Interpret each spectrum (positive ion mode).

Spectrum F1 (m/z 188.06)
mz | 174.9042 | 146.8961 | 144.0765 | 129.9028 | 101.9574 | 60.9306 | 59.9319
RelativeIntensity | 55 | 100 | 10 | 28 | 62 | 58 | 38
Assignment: Reads as inorganic or metal-containing ion. (p = 0.80). tR 1044 s.

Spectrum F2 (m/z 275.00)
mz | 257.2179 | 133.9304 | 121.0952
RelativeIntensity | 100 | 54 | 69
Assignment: Reads as inorganic or metal-containing ion. A better scan would help confirm this. (p = 0.78). tR 1041 s.

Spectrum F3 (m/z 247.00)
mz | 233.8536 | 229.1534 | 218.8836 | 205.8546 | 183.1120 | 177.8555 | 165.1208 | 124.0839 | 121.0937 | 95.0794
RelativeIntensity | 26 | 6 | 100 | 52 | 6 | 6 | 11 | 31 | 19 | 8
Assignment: Reads as inorganic or metal-containing ion. (p = 0.80). tR 1041 s.

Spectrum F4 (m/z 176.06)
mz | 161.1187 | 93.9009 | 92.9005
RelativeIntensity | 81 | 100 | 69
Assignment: Reads as inorganic or metal-containing ion. A better scan would help confirm this. (p = 0.78). tR 1041 s.

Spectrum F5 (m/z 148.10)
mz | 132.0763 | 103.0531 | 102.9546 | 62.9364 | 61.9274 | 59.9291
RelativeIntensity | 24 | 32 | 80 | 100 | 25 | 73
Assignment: Reads as inorganic or metal-containing ion. (p = 0.80). tR 1042 s.

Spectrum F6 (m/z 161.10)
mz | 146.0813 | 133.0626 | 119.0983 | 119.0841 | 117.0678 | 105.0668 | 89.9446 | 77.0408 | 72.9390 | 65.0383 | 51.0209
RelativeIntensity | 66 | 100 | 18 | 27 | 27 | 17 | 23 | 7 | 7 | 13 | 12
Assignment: No annotation. tR 1042 s.

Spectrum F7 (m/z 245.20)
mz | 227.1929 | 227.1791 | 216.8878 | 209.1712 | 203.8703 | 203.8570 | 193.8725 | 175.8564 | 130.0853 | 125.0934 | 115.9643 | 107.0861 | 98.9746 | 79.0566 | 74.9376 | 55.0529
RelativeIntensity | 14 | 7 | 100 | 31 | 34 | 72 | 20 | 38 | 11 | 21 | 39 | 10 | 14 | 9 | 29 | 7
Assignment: Reads as inorganic or metal-containing ion. A better scan would help confirm this. (p = 0.78). tR 1043 s.

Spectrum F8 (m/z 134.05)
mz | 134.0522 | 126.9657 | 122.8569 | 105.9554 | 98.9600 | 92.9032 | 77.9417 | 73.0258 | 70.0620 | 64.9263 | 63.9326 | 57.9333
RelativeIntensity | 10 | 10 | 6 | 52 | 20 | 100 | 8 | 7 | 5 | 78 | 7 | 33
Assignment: Reads as inorganic or metal-containing ion. (p = 0.80). tR 1042 s.

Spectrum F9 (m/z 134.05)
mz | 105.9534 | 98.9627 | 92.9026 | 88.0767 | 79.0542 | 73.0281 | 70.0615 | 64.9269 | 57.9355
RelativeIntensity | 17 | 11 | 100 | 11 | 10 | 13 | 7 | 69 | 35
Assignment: Reads as inorganic or metal-containing ion. (p = 0.80). tR 1044 s.

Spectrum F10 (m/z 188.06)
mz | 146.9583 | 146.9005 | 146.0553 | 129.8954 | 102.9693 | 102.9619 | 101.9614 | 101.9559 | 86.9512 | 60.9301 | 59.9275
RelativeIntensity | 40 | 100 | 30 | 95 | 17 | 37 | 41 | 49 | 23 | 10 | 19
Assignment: Reads as inorganic or metal-containing ion. (p = 0.80). tR 1042 s.

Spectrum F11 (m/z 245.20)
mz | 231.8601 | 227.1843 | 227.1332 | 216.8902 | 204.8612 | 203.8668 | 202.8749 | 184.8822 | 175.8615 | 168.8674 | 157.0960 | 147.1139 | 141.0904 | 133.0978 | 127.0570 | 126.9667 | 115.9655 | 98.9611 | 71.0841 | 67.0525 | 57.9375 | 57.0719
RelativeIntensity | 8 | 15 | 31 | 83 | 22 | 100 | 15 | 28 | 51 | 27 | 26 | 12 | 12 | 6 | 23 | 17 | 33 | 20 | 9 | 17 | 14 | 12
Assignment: Reads as inorganic or metal-containing ion. A better scan would help confirm this. (p = 0.78). tR 1041 s.

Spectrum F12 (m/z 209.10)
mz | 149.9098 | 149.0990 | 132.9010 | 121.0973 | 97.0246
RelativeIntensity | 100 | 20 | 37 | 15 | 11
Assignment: Reads as inorganic or metal-containing ion. A better scan would help confirm this. (p = 0.78). tR 1043 s.

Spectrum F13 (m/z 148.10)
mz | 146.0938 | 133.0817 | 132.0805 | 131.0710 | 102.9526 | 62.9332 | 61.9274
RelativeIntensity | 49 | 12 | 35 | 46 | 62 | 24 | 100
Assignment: Reads as inorganic or metal-containing ion. A better scan would help confirm this. (p = 0.78). tR 1045 s.

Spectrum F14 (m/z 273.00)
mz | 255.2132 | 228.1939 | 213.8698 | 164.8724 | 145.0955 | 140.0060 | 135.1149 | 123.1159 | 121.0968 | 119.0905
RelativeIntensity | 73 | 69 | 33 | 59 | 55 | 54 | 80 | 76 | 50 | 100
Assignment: Reads as inorganic or metal-containing ion. A better scan would help confirm this. (p = 0.78). tR 1041 s.

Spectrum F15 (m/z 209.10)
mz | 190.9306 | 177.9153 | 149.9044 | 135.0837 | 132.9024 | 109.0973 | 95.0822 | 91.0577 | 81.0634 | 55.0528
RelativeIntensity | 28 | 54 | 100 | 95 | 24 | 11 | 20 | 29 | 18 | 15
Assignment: Reads as inorganic or metal-containing ion. A better scan would help confirm this. (p = 0.78). tR 1041 s.

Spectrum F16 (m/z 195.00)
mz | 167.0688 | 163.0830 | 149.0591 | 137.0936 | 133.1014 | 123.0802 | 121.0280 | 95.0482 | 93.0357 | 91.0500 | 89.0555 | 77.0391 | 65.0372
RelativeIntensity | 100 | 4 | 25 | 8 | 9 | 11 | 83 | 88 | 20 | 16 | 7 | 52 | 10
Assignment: Fragments with one fitting formula: 121.0280 C7H5O2+. tR 1043 s.

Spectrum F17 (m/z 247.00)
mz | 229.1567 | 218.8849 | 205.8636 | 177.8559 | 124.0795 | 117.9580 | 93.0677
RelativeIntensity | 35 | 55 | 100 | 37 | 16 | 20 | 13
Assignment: Reads as inorganic or metal-containing ion. (p = 0.80). tR 1043 s.

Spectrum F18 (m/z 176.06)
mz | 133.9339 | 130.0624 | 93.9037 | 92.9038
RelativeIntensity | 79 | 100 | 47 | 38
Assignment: Reads as inorganic or metal-containing ion. A better scan would help confirm this. (p = 0.78). tR 1044 s.

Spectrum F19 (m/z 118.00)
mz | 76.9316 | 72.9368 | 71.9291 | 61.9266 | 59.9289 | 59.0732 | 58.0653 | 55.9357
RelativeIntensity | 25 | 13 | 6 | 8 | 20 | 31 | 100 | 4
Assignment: Reads as inorganic or metal-containing ion. A better scan would help confirm this. (p = 0.78). tR 1043 s.

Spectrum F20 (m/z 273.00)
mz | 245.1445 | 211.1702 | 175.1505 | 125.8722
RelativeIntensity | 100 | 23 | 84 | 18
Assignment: Reads as inorganic or metal-containing ion. A better scan would help confirm this. (p = 0.78). tR 1044 s.

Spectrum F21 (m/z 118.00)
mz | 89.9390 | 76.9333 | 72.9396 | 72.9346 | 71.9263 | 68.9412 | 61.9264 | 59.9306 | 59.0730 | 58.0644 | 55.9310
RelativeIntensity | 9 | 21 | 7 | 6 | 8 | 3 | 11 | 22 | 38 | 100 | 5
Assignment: Reads as inorganic or metal-containing ion. A better scan would help confirm this. (p = 0.78). tR 1045 s.

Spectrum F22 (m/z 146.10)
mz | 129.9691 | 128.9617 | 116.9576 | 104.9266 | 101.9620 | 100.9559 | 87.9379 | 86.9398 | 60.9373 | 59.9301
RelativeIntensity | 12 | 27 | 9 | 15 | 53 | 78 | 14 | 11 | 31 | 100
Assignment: Reads as inorganic or metal-containing ion. (p = 0.80). tR 1045 s.

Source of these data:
Organism: Mus musculus
Mass spectrometer: ABI Sciex 5600 TripleTOF
Treatment: none (chow diet)
Genotype: Ahr heterozygous (Ahr+/-)
Material: serum
This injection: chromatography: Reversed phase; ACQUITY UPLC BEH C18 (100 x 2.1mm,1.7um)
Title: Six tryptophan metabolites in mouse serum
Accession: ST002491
